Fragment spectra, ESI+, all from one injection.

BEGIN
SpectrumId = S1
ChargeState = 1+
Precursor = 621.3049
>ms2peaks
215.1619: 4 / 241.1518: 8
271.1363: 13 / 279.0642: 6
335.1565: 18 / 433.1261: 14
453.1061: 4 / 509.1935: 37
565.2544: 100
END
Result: The ion is C33H51O7P2+. This scan alone may not settle the call. Some main peaks are unassigned, so the spectrum may be mixed. It comes off at 35.5 min.

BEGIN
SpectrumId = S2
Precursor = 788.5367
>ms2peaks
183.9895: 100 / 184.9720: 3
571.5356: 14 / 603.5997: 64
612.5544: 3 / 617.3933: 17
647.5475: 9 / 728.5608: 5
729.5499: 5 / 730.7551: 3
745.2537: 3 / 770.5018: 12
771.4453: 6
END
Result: Best ion formula, uncertain: C42H79NO10P+. Some main peaks are unassigned, so the spectrum may be mixed. It comes off at 35.3 min.

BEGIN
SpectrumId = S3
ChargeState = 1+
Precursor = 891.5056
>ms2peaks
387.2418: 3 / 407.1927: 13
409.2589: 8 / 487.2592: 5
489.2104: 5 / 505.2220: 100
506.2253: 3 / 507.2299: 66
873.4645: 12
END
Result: Best ion formula, uncertain: C50H77NaO10P+. This scan alone may not settle the call. It comes off at 35.2 min.

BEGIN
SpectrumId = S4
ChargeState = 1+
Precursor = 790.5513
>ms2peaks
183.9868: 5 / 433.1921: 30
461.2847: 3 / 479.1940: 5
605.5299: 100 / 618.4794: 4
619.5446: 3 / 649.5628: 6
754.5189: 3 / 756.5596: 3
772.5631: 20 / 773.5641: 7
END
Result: Best ion formula, uncertain: C42H81NO10P+. Likely class: Glycerophospholipids. This scan alone may not settle the call. It comes off at 35.3 min.
Fragment ions: 649.5628 = C41H78O3P+ loss of CH3NO7; 618.4794 = C34H69NO6P+ loss of C8H12O4; 605.5299 = C35H73O7+ loss of C7H8NO3P

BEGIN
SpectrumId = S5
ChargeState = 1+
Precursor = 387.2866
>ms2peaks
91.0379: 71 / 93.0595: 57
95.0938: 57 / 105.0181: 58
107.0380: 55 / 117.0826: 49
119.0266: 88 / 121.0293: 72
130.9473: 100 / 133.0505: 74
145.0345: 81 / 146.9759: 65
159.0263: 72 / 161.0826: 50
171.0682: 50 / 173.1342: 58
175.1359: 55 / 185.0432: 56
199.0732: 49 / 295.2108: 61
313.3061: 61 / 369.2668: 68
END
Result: The ion is C25H39O3+. This scan alone may not settle the call. Some main peaks are unassigned, so the spectrum may be mixed. It comes off at 35.1 min.

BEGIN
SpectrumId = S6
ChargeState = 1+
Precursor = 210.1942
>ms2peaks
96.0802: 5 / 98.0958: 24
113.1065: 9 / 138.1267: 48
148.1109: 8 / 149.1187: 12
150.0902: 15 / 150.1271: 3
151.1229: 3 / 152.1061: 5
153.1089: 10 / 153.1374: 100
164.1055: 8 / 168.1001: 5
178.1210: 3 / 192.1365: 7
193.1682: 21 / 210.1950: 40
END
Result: C12H24N3+; most likely C12H23N3 as [M+H]+. No structure assigned. It comes off at 35.6 min.
Fragment ions: 210.1950 = precursor; 193.1682 = C12H21N2+ loss of NH3; 153.1374 = C9H17N2+ loss of C3H7N; 149.1187 = C10H15N+•; 138.1267 = C9H16N+ loss of C3H8N2; 113.1065 = C6H13N2+ loss of C6H11N; 98.0958 = C6H12N+ loss of C6H12N2; 96.0802 = C6H10N+ loss of C6H14N2

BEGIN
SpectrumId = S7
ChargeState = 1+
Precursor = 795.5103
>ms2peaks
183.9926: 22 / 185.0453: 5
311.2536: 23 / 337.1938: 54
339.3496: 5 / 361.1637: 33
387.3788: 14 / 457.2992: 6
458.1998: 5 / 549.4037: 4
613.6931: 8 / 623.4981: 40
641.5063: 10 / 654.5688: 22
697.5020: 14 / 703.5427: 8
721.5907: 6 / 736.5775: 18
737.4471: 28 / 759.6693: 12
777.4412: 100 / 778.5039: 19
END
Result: Best ion formula, uncertain: C44H76O10P+. Some main peaks are unassigned, so the spectrum may be mixed. It comes off at 34.9 min.

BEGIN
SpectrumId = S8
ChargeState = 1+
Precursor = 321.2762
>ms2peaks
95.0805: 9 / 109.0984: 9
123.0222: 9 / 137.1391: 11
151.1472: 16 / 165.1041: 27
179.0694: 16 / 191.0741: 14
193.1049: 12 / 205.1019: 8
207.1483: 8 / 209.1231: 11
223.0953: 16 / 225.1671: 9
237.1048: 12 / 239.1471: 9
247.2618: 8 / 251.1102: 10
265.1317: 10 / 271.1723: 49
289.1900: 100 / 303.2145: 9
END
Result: The ion is C21H37O2+. This scan alone may not settle the call. Some main peaks are unassigned, so the spectrum may be mixed. It comes off at 35.0 min.

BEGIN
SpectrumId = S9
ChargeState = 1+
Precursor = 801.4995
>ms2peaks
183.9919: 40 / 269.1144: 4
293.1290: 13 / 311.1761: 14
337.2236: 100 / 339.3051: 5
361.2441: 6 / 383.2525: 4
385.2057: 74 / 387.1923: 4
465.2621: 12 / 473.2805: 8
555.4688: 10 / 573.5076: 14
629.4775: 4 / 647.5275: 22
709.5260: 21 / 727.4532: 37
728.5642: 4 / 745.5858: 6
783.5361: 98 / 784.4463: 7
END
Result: Best ion formula, uncertain: C46H74O9P+. This scan alone may not settle the call. It comes off at 35.0 min.

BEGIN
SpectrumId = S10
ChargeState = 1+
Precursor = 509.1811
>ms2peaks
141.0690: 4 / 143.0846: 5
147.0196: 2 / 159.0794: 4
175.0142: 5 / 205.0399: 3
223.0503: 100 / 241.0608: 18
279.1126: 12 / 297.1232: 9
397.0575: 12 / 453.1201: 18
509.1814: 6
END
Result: Likely metal adduct ion. It comes off at 35.9 min.

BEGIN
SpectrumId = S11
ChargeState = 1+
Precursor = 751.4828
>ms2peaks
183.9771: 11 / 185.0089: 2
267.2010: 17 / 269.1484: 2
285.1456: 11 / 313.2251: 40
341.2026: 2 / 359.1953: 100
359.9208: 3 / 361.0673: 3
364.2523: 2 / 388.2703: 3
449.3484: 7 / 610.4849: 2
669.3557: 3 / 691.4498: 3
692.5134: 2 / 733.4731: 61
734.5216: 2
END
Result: Best ion formula, uncertain: C44H67N2O8+. It comes off at 35.8 min.
Fragment ions: 733.4731 = C44H65N2O7+ loss of H2O; 449.3484 = C30H45N2O+; 359.1953 = C20H27N2O4+; 313.2251 = C20H29N2O+; 285.1456 = C18H21O3+

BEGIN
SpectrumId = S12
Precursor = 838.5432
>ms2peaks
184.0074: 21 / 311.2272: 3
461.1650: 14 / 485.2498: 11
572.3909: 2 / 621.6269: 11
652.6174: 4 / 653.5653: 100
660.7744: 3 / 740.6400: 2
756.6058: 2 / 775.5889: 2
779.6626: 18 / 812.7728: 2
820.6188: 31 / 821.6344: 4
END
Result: Best ion formula, uncertain: C46H79NO10P+. The selected precursor is its M+2 isotope peak. It comes off at 34.8 min.

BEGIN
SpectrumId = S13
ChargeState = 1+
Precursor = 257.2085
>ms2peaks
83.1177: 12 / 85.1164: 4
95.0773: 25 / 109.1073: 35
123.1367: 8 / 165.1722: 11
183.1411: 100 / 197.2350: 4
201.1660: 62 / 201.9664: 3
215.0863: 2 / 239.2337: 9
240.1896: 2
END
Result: The ion is C15H29O3+. This scan alone may not settle the call. Some main peaks are unassigned, so the spectrum may be mixed. It comes off at 35.8 min.

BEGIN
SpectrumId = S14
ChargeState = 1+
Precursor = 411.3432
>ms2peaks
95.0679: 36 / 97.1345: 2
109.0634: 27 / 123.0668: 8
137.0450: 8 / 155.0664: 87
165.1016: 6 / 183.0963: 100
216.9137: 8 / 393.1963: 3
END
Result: The ion is C25H47O4+. This scan alone may not settle the call. Some main peaks are unassigned, so the spectrum may be mixed. It comes off at 35.7 min.

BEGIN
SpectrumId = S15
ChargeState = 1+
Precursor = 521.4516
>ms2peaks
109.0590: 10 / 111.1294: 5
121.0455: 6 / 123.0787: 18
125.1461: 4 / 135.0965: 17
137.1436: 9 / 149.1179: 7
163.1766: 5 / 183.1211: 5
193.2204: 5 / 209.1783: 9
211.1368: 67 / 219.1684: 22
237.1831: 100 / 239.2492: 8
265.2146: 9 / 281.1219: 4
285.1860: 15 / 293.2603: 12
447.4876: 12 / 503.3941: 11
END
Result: Best ion formula, uncertain: C33H61O4+. It comes off at 35.3 min.

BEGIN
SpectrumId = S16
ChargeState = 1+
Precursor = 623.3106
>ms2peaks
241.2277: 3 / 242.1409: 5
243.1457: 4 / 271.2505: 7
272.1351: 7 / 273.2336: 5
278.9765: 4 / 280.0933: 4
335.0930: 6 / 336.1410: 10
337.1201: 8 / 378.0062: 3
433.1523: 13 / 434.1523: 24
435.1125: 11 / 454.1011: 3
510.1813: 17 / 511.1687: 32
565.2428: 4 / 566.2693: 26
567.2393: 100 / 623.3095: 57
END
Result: Best ion formula, uncertain: C33H51O7P2+. The selected precursor is its M+2 isotope peak. It comes off at 35.6 min.

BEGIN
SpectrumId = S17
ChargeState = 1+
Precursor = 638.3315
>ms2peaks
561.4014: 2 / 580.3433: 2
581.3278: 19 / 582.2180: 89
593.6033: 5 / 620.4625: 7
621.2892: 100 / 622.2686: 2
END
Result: Best ion formula, uncertain: C33H54NO7P2+. This ion alone may not settle the call. Some main peaks are unassigned, so the spectrum may be mixed. It comes off at 35.5 min.

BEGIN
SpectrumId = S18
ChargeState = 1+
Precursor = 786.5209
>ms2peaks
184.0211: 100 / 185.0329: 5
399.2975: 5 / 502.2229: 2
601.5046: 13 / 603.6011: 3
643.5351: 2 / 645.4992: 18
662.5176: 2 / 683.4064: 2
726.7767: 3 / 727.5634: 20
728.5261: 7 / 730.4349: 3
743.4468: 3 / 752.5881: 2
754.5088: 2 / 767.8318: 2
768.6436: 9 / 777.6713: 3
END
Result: Best ion formula, uncertain: C42H77NO10P+. It comes off at 35.2 min.

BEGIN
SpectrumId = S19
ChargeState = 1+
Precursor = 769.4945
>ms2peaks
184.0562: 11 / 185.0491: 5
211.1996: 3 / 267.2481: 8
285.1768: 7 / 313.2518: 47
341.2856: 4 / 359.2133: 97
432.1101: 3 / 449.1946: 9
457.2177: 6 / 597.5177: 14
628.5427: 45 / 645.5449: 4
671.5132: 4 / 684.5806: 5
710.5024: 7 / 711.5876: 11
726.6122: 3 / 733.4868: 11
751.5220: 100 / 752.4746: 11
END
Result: Best ion formula, uncertain: C42H74O10P+. This scan alone may not settle the call. It comes off at 35.4 min.

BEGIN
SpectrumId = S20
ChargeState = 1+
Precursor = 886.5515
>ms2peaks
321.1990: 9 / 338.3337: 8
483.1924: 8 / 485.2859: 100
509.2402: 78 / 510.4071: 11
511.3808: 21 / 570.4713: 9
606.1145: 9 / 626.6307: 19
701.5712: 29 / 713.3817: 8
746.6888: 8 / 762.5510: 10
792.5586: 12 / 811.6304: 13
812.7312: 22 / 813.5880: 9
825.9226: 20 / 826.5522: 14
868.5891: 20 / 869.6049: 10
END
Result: Best ion formula, uncertain: C50H81NO10P+. It comes off at 35.4 min.
Fragment ions: 570.4713 = C33H64NO6+; 510.4071 = C37H52N+; 509.2402 = C30H38O5P+; 483.1924 = C34H27O3+

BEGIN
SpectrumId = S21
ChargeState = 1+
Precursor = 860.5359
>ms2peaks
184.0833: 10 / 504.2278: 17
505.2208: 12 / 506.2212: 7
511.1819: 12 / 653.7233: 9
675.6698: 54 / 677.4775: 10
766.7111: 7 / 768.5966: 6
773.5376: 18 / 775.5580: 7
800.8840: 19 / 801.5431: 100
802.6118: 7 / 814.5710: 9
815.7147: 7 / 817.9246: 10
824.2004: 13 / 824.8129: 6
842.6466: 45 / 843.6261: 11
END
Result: Best ion formula, uncertain: C48H79NO10P+. This ion alone may not settle the call. It comes off at 35.1 min.

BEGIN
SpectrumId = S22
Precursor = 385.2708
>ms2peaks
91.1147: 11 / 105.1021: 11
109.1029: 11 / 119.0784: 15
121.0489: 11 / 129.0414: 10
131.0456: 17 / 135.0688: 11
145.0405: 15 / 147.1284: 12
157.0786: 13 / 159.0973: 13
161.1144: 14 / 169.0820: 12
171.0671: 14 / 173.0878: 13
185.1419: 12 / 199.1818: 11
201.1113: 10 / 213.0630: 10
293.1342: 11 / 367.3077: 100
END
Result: The ion is C25H37O3+. This scan alone may not settle the call. Some main peaks are unassigned, so the spectrum may be mixed. It comes off at 35.4 min.

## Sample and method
Organism: Mus musculus
Study design: Lipidomics of mouse lungs during normal postnatal development, comparing post-natal day 7, day 14 and adult animals. Lipid fractions from a modified Folch extraction were analysed by LC-MS/MS.
Sample: method: LC-MS/MS lipidomics, HSS T3 column, Velos Orbitrap, positive mode; material: lung; strain: C57BL/6J
Dataset: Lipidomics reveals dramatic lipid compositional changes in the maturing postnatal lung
